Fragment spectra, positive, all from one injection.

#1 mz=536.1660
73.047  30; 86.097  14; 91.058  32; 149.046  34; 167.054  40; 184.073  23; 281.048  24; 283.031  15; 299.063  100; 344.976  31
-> Fragments with one fitting formula: 86.097 C5H12N+.

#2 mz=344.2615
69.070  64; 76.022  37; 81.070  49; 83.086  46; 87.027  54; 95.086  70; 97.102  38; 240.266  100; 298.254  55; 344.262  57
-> Ion C19H38NO2S+, likely [M+H]+ of C19H37NO2S; structure open. Class: Carboxylic acids and derivatives. Confidence 0.97.
Assigned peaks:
  344.262 = precursor
  97.102 = C7H13+
  95.086 = C7H11+
  87.027 = C4H7S+
  83.086 = C6H11+
  81.070 = C6H9+
  76.022 = C2H6NS+
  69.070 = C5H9+
Possible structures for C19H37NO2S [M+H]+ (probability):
  CCCCCCCCCCCCCCCC1NC(C(=O)O)CS1 (in silico) 21%
  not listed 79%

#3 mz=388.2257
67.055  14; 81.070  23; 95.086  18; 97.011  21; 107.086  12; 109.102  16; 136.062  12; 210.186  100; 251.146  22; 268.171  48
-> Ranked ion formulas (unconfirmed): C18H34N3O4S+ 0.22. Fragments with one fitting formula: 136.062 C5H6N5+, 109.102 C8H13+, 107.086 C8H11+, 95.086 C7H11+, 81.070 C6H9+, 67.055 C5H7+.

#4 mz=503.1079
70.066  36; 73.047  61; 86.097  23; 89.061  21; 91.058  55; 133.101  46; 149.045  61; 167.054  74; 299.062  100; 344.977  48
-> Fragments with one fitting formula: 149.045 C5H9O5+, 89.061 C4H9O2+, 86.097 C5H12N+, 70.066 C4H8N+. Often a marker: 89.061 (polyethylene glycol unit), 70.066 (proline immonium); isomers are possible.

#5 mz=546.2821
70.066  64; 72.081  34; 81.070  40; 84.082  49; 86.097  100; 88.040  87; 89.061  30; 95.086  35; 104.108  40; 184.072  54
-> Fragments with one fitting formula: 104.108 C5H14NO+, 95.086 C7H11+, 89.061 C4H9O2+, 88.040 C3H6NO2+, 86.097 C5H12N+, 84.082 C5H10N+, 81.070 C6H9+, 72.081 C4H10N+, 70.066 C4H8N+. Often a marker: 104.108 (choline), 89.061 (polyethylene glycol unit), 84.082 (lysine or pipecolate immonium); isomers are possible.

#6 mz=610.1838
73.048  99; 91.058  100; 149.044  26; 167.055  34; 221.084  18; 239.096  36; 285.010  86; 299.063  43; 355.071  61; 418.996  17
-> Unassigned.

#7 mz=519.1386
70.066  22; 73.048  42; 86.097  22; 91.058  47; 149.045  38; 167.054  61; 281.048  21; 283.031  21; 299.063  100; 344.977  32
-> Fragments with one fitting formula: 149.045 C5H9O5+, 86.097 C5H12N+, 70.066 C4H8N+. Often a marker: 70.066 (proline immonium); isomers are possible.

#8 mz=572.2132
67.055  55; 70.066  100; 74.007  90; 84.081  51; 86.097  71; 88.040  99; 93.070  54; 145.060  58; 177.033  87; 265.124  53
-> Fragments with one fitting formula: 93.070 C7H9+, 88.040 C3H6NO2+, 86.097 C5H12N+, 84.081 C5H10N+, 70.066 C4H8N+, 67.055 C5H7+. Often a marker: 84.081 (lysine or pipecolate immonium), 70.066 (proline immonium); isomers are possible.

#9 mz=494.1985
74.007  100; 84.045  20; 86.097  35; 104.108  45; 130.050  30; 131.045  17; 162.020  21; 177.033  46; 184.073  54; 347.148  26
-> Fragments with one fitting formula: 130.050 C5H8NO3+, 104.108 C5H14NO+, 86.097 C5H12N+, 84.045 C4H6NO+. Often a marker: 104.108 (choline), 84.045 (glutamate or glutamine fragment); isomers are possible.

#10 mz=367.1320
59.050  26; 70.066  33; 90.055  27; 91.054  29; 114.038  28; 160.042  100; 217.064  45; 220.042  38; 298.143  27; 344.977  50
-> Ion C17H23N2O5S+, likely [M+H]+ of C17H22N2O5S; structure open. This scan alone may not settle the call. Confidence 0.74.
Assigned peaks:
  114.038 = C5H8NS+
  91.054 = C7H7+
  90.055 = C3H8NO2+
  70.066 = C4H8N+
  59.050 = C3H7O+
Possible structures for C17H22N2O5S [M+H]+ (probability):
  COC(=O)C(NC(=O)Cc1ccccc1)C1NC(C(=O)O)C(C)(C)S1 34%
  not listed 66%

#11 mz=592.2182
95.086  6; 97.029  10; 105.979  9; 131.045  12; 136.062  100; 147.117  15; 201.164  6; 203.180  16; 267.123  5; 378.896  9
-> Fragments with one fitting formula: 136.062 C5H6N5+, 97.029 C5H5O2+, 95.086 C7H11+. Often a marker: 136.062 (protonated adenine); isomers are possible.

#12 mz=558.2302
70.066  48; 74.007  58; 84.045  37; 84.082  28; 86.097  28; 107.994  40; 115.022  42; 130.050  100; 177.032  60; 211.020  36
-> Ion C25H40N3O7S2+, likely [M+H]+ of C25H39N3O7S2; structure open. This scan alone may not settle the call. Confidence 0.77.
Assigned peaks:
  130.050 = C5H8NO3+
  115.022 = C5H7OS+
  107.994 = C2H6NS2+
  86.097 = C5H12N+
  84.082 = C5H10N+
  84.045 = C4H6NO+
  74.007 = C2H4NS+
  70.066 = C4H8N+
Possible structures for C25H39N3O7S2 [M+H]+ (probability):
  CC(C)(C)c1cc(CSSCC(NC(=O)CCC(N)C(=O)O)C(=O)NCC(=O)O)cc(C(C)(C)C)c1O (in silico) 14%
  not listed 86%

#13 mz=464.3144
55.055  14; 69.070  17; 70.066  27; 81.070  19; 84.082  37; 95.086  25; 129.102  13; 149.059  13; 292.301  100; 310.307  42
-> Likely the lipid LPE O-18:2 (C23H46NO6P, [M+H]+). Confidence 0.76.
Assigned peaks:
  292.301 = C20H38N+
  95.086 = C7H11+
  84.082 = C5H10N+
  81.070 = C6H9+
  70.066 = C4H8N+
  69.070 = C5H9+
  55.055 = C4H7+

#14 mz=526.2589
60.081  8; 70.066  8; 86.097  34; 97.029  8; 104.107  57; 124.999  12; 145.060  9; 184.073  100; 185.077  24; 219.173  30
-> Fragments with one fitting formula: 104.107 C5H14NO+, 97.029 C5H5O2+, 86.097 C5H12N+, 70.066 C4H8N+, 60.081 C3H10N+. Often a marker: 104.107 (choline); isomers are possible.

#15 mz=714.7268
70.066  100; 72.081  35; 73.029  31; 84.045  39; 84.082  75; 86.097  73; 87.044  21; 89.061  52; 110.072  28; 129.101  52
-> Fragments with one fitting formula: 110.072 C5H8N3+, 89.061 C4H9O2+, 87.044 C4H7O2+, 86.097 C5H12N+, 84.082 C5H10N+, 84.045 C4H6NO+, 73.029 C3H5O2+, 72.081 C4H10N+, 70.066 C4H8N+. Often a marker: 110.072 (histidine immonium), 89.061 (polyethylene glycol unit), 86.097 (leucine or isoleucine immonium); isomers are possible.

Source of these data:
Species named by the depositors: Rattus norvegicus
Acquired on: Thermo Q Exactive HF-X Orbitrap
This injection: method: positive ion mode, reversed phase HSS T3; chromatography: Reversed phase; ACQUITY UPLC HSS T3 (100 x 2.1mm,1.8um); material: Rat H9C2 cell line
Title: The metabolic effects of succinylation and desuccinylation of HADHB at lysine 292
